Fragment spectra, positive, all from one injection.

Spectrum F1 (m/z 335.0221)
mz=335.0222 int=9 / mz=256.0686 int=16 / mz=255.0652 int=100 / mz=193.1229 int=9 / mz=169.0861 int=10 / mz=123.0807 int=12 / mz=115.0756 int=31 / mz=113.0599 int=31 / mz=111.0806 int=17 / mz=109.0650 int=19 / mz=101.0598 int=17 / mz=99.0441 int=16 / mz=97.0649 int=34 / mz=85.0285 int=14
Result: Ion C15H11O7S+, likely [M+H]+ of C15H10O7S; structure open. Observed at 180 s.

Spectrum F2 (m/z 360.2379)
mz=169.0861 int=46 "C9H13O3+" / mz=139.0757 int=34 "C8H11O2+" / mz=125.0599 int=39 "C7H9O2+" / mz=123.0807 int=91 / mz=121.1015 int=44 / mz=115.0756 int=42 "C6H11O2+" / mz=113.0599 int=35 "C6H9O2+" / mz=111.0807 int=41 "C7H11O+" / mz=111.0443 int=33 "C6H7O2+" / mz=109.0650 int=70 "C7H9O+" / mz=101.0598 int=53 "C5H9O2+" / mz=99.0442 int=54 "C5H7O2+" / mz=97.0649 int=100 "C6H9O+" / mz=95.0856 int=41 "C7H11+"
Result: Ion C18H34NO6+, likely [M+NH4]+ of C18H30O6; structure open. Estimated probability 0.79. Observed at 195 s.

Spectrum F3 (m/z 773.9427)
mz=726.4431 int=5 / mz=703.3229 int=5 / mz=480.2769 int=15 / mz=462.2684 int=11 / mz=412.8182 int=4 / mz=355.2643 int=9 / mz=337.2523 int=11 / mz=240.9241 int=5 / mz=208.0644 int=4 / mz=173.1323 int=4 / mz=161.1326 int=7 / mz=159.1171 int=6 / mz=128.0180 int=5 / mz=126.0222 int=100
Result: By mass alone: 161.1326 C12H17+, 159.1171 C12H15+. Formula: undetermined. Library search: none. Observed at 201 s.

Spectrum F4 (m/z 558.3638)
mz=366.3091 int=10 / mz=365.3061 int=23 "C23H41O3+" / mz=347.2951 int=24 "C23H39O2+" / mz=147.0448 int=17 "C9H7O2+" / mz=137.0966 int=9 "C9H13O+" / mz=125.0967 int=8 "C8H13O+" / mz=123.1175 int=9 "C9H15+" / mz=123.0808 int=19 / mz=123.0444 int=100 "C7H7O2+" / mz=109.1016 int=12 "C8H13+" / mz=99.0443 int=11 "C5H7O2+" / mz=97.0651 int=14 "C6H9O+" / mz=93.0699 int=7 "C7H9+" / mz=89.0599 int=10 "C4H9O2+"
Result: Tentative composition C29H52NO9+. Estimated probability 0.56. Observed at 310 s.

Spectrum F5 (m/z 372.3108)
mz=337.2744 int=18 "C21H37O3+" / mz=149.1327 int=46 "C11H17+" / mz=135.1172 int=22 "C10H15+" / mz=125.0965 int=18 "C8H13O+" / mz=123.1171 int=35 "C9H15+" / mz=123.0806 int=23 / mz=121.1015 int=35 / mz=109.1014 int=89 "C8H13+" / mz=107.0857 int=20 "C8H11+" / mz=97.1013 int=19 "C7H13+" / mz=95.0856 int=36 "C7H11+" / mz=90.9766 int=100 / mz=81.0701 int=24 "C6H9+" / mz=69.0702 int=18 "C5H9+"
Result: Ion C21H42NO4+, likely [M+NH4]+ of C21H38O4; structure open. Estimated probability 0.94. Observed at 319 s.

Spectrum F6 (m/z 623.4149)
mz=342.9852 int=5 / mz=312.1847 int=6 / mz=303.8878 int=5 / mz=294.9724 int=6 / mz=244.3026 int=6 / mz=219.9904 int=5 / mz=166.0945 int=13 / mz=165.0912 int=100 "C10H13O2+" / mz=158.9642 int=11 / mz=122.9650 int=5 / mz=90.9767 int=5
Result: Tentative composition C35H59O9+. Likely class: Prenol lipids. Estimated probability 0.61. Observed at 362 s.

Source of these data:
Species: Mus musculus
Acquired on: Q Exactive
Study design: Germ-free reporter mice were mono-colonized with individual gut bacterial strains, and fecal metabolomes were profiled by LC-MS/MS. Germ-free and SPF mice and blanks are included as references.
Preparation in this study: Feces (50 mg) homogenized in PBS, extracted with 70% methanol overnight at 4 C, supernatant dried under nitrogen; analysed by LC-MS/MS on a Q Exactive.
Treatment: mono-colonized with Clostridium scindens
Material: feces
Project: Mono-Colonized GF Reporter Mice
Accession: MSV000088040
